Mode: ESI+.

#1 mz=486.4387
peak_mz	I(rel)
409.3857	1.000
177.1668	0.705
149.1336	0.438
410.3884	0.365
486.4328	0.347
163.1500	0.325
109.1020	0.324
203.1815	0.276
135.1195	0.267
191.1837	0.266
By mass alone: 149.1336 C11H17+, 109.1020 C8H13+. It comes off at 18.1 min.

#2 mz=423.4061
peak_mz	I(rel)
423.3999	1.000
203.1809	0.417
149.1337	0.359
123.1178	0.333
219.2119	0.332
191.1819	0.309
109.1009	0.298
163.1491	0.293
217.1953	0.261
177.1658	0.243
By mass alone: 163.1491 C12H19+, 149.1337 C11H17+, 123.1178 C9H15+. It comes off at 18.5 min.

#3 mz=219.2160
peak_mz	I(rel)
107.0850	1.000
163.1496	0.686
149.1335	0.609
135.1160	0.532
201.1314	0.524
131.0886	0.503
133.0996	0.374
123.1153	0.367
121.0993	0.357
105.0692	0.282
No annotation. It comes off at 19.0 min.

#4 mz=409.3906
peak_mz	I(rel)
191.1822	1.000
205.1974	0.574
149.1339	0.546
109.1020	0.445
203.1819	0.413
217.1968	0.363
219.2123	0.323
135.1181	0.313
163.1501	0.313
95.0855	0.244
Possibly a dimer of the ion at 205.1974. By mass alone: 149.1339 C11H17+, 135.1181 C10H15+, 109.1020 C8H13+. It comes off at 19.1 min.

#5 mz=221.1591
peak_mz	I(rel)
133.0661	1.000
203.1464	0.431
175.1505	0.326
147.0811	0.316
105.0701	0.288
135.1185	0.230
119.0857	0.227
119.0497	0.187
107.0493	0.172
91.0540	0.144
Candidate ion formulas, none certain: C11H25O2S+ (69% of fragment height). Mass differences fit H2O to 203.1464. It comes off at 18.0 min.

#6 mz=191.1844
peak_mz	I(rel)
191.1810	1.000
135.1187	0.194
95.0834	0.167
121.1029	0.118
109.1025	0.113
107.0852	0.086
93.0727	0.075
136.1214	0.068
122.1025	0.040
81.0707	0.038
Not annotated. It comes off at 18.7 min.

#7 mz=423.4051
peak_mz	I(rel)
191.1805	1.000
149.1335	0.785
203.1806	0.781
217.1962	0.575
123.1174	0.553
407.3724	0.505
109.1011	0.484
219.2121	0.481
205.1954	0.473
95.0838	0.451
By mass alone: 149.1335 C11H17+, 123.1174 C9H15+. It comes off at 19.0 min.

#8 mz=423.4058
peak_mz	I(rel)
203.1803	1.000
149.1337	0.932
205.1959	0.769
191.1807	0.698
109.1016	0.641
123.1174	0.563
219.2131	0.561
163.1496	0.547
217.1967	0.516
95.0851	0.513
By mass alone: 163.1496 C12H19+, 149.1337 C11H17+, 123.1174 C9H15+, 109.1016 C8H13+. It comes off at 19.7 min.

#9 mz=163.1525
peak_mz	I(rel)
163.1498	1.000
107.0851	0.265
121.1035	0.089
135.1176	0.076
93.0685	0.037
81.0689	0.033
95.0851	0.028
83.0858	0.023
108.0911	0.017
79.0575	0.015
Unassigned. It comes off at 17.9 min.

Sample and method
Species: Euphorbia amygdaloides
Instrument: Maxis II q-TOF
Preparation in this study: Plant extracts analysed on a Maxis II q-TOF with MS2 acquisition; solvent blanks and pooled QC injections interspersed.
This injection: material: stem
Dataset: Various plant parts
